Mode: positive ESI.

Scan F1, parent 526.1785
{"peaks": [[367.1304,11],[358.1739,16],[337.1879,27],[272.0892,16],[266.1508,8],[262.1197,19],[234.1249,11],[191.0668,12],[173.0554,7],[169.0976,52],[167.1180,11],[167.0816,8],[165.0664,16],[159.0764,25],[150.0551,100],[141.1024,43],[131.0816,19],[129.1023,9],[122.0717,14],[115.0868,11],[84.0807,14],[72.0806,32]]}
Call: Low-mass fragments fit 173.0554 C6H9N2O4+, 169.0976 C8H13N2O2+, 167.1180 C9H15N2O+, 167.0816 C8H11N2O2+, 159.0764 C6H11N2O3+, 141.1024 C7H13N2O+, 131.0816 C5H11N2O2+, 129.1023 C6H13N2O+, 115.0868 C5H11N2O+, 84.0807 C5H10N+, 72.0806 C4H10N+. Tentative formulas, best first: C21H28N5O11+ (score 0.13, explains 100%). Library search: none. Observed at 1.2 min.

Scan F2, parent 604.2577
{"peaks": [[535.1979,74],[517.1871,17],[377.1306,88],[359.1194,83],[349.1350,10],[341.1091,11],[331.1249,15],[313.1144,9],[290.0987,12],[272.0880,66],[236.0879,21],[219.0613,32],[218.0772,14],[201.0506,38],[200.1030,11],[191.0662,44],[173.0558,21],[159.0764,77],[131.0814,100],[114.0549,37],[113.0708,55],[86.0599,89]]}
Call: Low-mass fragments fit 173.0558 C6H9N2O4+, 159.0764 C6H11N2O3+, 131.0814 C5H11N2O2+, 114.0549 C5H8NO2+, 113.0708 C5H9N2O+, 86.0599 C4H8NO+. Formula: undetermined. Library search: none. Observed at 1.2 min.

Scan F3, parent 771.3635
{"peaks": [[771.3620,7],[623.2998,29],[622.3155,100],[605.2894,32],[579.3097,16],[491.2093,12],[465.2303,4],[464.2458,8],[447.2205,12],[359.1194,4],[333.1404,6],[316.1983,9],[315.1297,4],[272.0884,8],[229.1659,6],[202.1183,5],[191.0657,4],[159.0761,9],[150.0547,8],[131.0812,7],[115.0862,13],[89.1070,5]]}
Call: Low-mass fragments fit 159.0761 C6H11N2O3+, 131.0812 C5H11N2O2+, 115.0862 C5H11N2O+, 89.1070 C4H13N2+. Formula: undetermined. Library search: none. Observed at 1.2 min.

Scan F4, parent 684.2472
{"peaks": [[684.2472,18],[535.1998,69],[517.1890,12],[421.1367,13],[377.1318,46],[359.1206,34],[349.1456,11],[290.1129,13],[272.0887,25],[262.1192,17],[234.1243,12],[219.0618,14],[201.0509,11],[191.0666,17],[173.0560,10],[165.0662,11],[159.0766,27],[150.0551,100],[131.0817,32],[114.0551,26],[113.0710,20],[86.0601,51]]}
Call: Tentative formulas, best first: C26H42N3O18+ (score 0.79, explains 96%). If right, neutral C26H41N3O18, [M+H]+. Under C26H42N3O18+: assigned ions: 535.1998 C18H35N2O16+, 517.1890 C18H33N2O15+, 349.1456 C10H25N2O11+, 290.1129 C14H16N3O4+, 272.0887 C10H14N3O6+, 262.1192 C13H16N3O3+, 234.1243 C12H16N3O2+, 219.0618 C7H11N2O6+, 201.0509 C7H9N2O5+, 191.0666 C6H11N2O5+, 173.0560 C6H9N2O4+, 165.0662 C8H9N2O2+, 159.0766 C6H11N2O3+, 150.0551 C8H8NO2+, 131.0817 C5H11N2O2+, 114.0551 C5H8NO2+, 113.0710 C5H9N2O+, 86.0601 C4H8NO+. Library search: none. Observed at 1.2 min.

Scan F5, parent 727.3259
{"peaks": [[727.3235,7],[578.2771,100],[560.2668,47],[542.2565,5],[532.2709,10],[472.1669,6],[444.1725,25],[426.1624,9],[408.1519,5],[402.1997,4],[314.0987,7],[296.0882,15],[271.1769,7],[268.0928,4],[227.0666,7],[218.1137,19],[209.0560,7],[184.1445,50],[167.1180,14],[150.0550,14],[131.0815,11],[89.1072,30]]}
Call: Low-mass fragments fit 167.1180 C9H15N2O+, 131.0815 C5H11N2O2+, 89.1072 C4H13N2+. Tentative formulas, best first: C29H51N4O17+ (score 0.22, explains 100%). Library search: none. Observed at 1.2 min.

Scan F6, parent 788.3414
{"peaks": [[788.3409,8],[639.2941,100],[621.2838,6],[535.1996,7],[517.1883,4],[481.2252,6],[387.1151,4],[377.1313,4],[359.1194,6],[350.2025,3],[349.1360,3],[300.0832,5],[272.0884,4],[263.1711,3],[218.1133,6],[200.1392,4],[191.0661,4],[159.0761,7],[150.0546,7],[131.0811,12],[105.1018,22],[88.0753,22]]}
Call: Low-mass fragments fit 159.0761 C6H11N2O3+, 131.0811 C5H11N2O2+, 105.1018 C4H13N2O+, 88.0753 C4H10NO+. Formula: undetermined. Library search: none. Observed at 1.2 min.

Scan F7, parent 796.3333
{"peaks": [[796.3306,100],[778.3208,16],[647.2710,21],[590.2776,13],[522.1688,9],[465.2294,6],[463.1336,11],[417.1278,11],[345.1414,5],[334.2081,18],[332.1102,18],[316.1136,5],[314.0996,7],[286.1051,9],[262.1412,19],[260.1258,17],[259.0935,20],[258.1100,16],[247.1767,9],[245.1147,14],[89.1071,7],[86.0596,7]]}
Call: Neutral losses: H2O to 778.3208. Low-mass fragments fit 89.1071 C4H13N2+, 86.0596 C4H8NO+. Formula: undetermined. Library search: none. Observed at 1.2 min.

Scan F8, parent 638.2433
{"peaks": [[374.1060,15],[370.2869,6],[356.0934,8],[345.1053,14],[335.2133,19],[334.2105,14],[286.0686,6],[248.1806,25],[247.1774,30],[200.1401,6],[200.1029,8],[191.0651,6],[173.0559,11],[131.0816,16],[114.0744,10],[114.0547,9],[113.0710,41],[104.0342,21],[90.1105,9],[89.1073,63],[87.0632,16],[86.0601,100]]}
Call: Low-mass fragments fit 173.0559 C6H9N2O4+, 131.0816 C5H11N2O2+, 114.0547 C5H8NO2+, 113.0710 C5H9N2O+, 104.0342 C3H6NO3+, 89.1073 C4H13N2+, 86.0601 C4H8NO+. Formula: undetermined. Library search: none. Observed at 1.2 min.

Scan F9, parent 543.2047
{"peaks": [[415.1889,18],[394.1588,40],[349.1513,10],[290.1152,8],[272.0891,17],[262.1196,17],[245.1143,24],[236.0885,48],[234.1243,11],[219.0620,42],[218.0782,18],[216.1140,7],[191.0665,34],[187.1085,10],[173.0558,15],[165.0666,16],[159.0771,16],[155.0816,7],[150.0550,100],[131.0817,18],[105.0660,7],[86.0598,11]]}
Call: Low-mass fragments fit 173.0558 C6H9N2O4+, 155.0816 C7H11N2O2+, 131.0817 C5H11N2O2+, 105.0660 C3H9N2O2+, 86.0598 C4H8NO+. Formula: undetermined. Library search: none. Observed at 1.2 min.

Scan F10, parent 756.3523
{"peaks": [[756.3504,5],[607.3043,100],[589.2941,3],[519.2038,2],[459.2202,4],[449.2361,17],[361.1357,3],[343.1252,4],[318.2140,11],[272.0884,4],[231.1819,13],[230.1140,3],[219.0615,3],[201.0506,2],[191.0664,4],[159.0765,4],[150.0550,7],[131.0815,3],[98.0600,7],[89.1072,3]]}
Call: Low-mass fragments fit 98.0600 C5H8NO+. Formula: undetermined. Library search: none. Observed at 1.2 min.

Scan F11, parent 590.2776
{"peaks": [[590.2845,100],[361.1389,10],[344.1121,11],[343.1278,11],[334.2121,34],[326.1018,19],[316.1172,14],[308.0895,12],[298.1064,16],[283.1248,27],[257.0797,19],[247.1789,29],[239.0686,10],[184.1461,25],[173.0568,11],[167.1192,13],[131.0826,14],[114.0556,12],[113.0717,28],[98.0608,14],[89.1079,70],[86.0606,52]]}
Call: Low-mass fragments fit 114.0556 C5H8NO2+, 98.0608 C5H8NO+, 89.1079 C4H13N2+, 86.0606 C4H8NO+. Formula: undetermined. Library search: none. Observed at 1.3 min.

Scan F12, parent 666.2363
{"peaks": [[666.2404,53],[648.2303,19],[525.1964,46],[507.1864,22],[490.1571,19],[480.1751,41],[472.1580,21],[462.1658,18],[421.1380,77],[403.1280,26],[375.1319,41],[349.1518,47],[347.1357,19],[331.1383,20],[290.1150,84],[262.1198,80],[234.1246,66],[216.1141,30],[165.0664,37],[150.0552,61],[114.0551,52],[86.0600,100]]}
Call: Low-mass fragments fit 114.0551 C5H8NO2+, 86.0600 C4H8NO+. Tentative formulas, best first: C30H42N3O10P2+ (score 0.09, explains 97%). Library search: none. Observed at 1.3 min.

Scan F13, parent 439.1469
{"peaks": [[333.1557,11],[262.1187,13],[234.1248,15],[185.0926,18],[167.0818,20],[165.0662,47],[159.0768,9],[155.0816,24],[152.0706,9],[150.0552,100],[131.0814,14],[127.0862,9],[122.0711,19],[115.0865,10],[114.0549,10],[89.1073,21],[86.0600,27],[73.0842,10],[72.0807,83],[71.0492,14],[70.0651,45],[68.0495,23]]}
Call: Low-mass fragments fit 167.0818 C8H11N2O2+, 159.0768 C6H11N2O3+, 155.0816 C7H11N2O2+, 152.0706 C8H10NO2+, 131.0814 C5H11N2O2+, 122.0711 C6H8N3+, 115.0865 C5H11N2O+, 114.0549 C5H8NO2+, 89.1073 C4H13N2+, 86.0600 C4H8NO+, 72.0807 C4H10N+, 71.0492 C4H7O+, 70.0651 C4H8N+, 68.0495 C4H6N+. Possible markers: 70.0651 (proline immonium). Tentative formulas, best first: C18H23N4O9+ (score 0.46, explains 97%). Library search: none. Observed at 1.3 min.

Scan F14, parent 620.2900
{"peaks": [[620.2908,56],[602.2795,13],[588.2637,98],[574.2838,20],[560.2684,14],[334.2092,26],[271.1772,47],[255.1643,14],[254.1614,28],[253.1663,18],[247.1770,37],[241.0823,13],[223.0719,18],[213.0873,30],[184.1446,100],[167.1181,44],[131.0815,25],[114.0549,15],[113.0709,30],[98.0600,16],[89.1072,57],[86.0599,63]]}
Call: Neutral losses: H2O to 602.2795, CH4O to 588.2637, CH2O2 to 574.2838, C2H4O2 to 560.2684. Low-mass fragments fit 167.1181 C9H15N2O+, 131.0815 C5H11N2O2+, 114.0549 C5H8NO2+, 113.0709 C5H9N2O+, 98.0600 C5H8NO+, 89.1072 C4H13N2+, 86.0599 C4H8NO+. Tentative formulas, best first: C24H42N7O12+ (score 0.25, explains 100%). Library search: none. Observed at 1.3 min.

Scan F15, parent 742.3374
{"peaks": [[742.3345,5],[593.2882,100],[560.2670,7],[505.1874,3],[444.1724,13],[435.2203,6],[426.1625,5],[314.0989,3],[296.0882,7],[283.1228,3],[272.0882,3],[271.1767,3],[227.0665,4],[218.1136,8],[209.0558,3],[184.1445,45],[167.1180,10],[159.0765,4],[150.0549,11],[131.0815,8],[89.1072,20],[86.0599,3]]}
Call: Low-mass fragments fit 167.1180 C9H15N2O+, 131.0815 C5H11N2O2+, 89.1072 C4H13N2+. Tentative formulas, best first: C29H52N5O17+ (score 0.44, explains 100%). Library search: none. Observed at 1.3 min.

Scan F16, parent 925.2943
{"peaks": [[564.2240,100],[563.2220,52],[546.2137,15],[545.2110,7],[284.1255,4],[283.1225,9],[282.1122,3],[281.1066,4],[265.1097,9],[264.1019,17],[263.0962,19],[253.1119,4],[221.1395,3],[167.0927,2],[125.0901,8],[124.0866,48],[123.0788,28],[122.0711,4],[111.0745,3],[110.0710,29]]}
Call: Low-mass fragments fit 124.0866 C6H10N3+, 110.0710 C5H8N3+. Possible markers: 110.0710 (histidine immonium). Formula: undetermined. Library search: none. Observed at 1.3 min.

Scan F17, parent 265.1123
{"peaks": [[265.1139,4,"C12H17N4OS+ precursor"],[207.0596,6,"C10H11N2OS+"],[191.0907,2],[182.0642,3],[167.0932,3],[151.0587,7,"C9H11S+"],[150.0554,4],[150.0376,2],[149.0825,8,"C7H9N4+"],[144.0481,87,"C6H10NOS+"],[140.0824,2],[126.0372,3],[123.0793,21,"C6H9N3+•"],[122.0715,87,"C6H8N3+"],[114.0916,2],[110.0715,2],[81.0447,100,"C4H5N2+"],[59.0604,12,"C2H7N2+"]]}
Call: Tentative composition C12H17N4OS+. Observed at 1.3 min.

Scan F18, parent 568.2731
{"peaks": [[568.2804,9],[480.1728,4,"C20H26N5O9+"],[437.2507,6],[350.2192,6,"C17H28N5O3+"],[314.1162,4],[300.0851,4,"C12H10N7O3+"],[285.1190,5],[284.1283,18],[283.1255,100,"C8H19N4O7+"],[266.1200,4],[265.1154,18,"C8H17N4O6+"],[234.1261,21,"C14H18O3+•"],[217.0998,5],[184.1462,9],[144.0487,11],[131.0821,6,"C5H11N2O2+"],[127.0880,5],[124.0876,14,"C6H10N3+"],[123.0798,8,"C8H11O+"],[122.0721,14,"C6H8N3+"],[110.0719,8,"C5H8N3+"],[89.1079,16,"C4H13N2+"]]}
Call: Likely formula C24H37N7O9 ([M+H]+, ion C24H38N7O9+). Likely class: Polypeptides. This scan alone may not settle the call. Observed at 1.3 min.

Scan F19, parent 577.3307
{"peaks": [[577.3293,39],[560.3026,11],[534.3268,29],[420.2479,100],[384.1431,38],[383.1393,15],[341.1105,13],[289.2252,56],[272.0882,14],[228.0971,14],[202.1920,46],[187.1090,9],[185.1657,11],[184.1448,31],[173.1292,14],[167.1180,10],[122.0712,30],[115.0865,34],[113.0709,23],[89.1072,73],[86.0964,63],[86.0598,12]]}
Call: Neutral losses: NH3 to 560.3026. Low-mass fragments fit 167.1180 C9H15N2O+, 122.0712 C6H8N3+, 115.0865 C5H11N2O+, 113.0709 C5H9N2O+, 89.1072 C4H13N2+, 86.0964 C5H12N+, 86.0598 C4H8NO+. Possible markers: 86.0964 (leucine or isoleucine immonium). Formula: undetermined. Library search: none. Observed at 1.3 min.

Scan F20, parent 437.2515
{"peaks": [[349.1391,4],[331.1282,4],[219.0634,4,"C8H7N6O2+"],[218.1154,6],[191.0677,13,"C7H7N6O+"],[173.0570,9,"C7H5N6+"],[146.0457,3],[131.0823,34,"C5H11N2O2+"],[122.0721,8,"C6H8N3+"],[115.0876,2],[114.0556,8,"C5H8NO2+"],[113.0716,2],[89.1077,43,"C4H13N2+"],[86.0604,9,"C4H8NO+"],[72.0811,100,"C4H10N+"],[70.0654,7,"C4H8N+"]]}
Call: Tentative composition C20H33N6O5+. This ion alone may not settle the call. Observed at 1.3 min.

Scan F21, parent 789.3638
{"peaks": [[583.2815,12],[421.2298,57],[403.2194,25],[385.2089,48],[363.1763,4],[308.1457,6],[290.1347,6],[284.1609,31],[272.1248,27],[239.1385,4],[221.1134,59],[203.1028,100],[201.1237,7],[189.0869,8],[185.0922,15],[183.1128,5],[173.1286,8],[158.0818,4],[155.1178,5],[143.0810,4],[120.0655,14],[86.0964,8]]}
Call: Low-mass fragments fit 173.1286 C8H17N2O2+, 120.0655 C4H10NO3+, 86.0964 C5H12N+. Formula: undetermined. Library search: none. Observed at 1.3 min.

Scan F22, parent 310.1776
{"peaks": [[310.1766,2,"C15H24N3O4+ precursor"],[213.1237,37,"C10H17N2O3+"],[195.1128,2],[167.1181,3],[126.0550,10,"C6H8NO2+"],[116.0706,17,"C5H10NO2+"],[98.0600,21,"C5H8NO+"],[70.0651,100,"C4H8N+"]]}
Call: [M+H]+ of C15H23N3O4; probably Pro-Pro-Pro, O=C(O)C1CCCN1C(=O)C1CCCN1C(=O)C1CCCN1 or a near isomer. Likely class: Polypeptides. Observed at 1.3 min.
Chance of each structure for C15H23N3O4 [M+H]+: Pro-Pro-Pro, O=C(O)C1CCCN1C(=O)C1CCCN1C(=O)C1CCCN1, p=79% | none of these, p=21%

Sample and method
Organism: Burkholderia
Acquired on: Orbitrap ID-X
This injection: extract: XAD resin; method: Orbitrap ID-X LC-MS/MS
Data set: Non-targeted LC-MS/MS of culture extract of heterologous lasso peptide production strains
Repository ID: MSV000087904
